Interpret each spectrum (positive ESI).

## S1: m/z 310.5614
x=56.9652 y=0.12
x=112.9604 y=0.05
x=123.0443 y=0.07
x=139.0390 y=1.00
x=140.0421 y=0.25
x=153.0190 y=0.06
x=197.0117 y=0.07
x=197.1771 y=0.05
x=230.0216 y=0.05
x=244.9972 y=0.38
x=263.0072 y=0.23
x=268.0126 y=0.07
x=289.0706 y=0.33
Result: No confident match or formula. It comes off at 8.0 min.

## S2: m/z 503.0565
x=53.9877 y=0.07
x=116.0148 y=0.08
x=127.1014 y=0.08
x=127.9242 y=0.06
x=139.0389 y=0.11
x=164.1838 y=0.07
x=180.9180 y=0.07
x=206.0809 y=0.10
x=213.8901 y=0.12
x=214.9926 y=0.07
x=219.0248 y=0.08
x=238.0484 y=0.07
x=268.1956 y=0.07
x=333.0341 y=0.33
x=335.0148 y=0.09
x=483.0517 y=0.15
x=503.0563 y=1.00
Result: Neutral losses: HF to 483.0517. Small ions: 139.0389 C7H7O3+. It comes off at 8.1 min.

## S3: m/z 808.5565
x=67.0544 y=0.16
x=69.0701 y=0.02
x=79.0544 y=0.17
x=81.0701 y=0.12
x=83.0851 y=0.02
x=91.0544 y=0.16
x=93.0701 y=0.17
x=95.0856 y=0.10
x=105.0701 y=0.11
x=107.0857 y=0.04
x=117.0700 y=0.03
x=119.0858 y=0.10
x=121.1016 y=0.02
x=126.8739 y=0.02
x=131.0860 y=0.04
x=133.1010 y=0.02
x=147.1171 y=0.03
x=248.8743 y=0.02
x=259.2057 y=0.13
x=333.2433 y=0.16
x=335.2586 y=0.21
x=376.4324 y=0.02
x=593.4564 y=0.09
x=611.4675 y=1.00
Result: Small ions: 119.0858 C9H11+, 105.0701 C8H9+, 95.0856 C7H11+, 93.0701 C7H9+, 91.0544 C7H7+, 81.0701 C6H9+, 79.0544 C6H7+, 67.0544 C5H7+. It comes off at 20.7 min.

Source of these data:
Source: Camellia sinensis
MS platform: Thermo Q-Exactive Focus
Study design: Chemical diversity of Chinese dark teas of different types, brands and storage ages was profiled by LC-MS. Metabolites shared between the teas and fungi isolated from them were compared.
Material: dark tea leaves
Treatment: Dark brick tea
Factory: Hunan Baishaxi Tea Factory Co. Ltd
Time: 1 years storage
Dataset: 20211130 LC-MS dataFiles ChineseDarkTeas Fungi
Tags: Chinese dark teas, fungi
Accession: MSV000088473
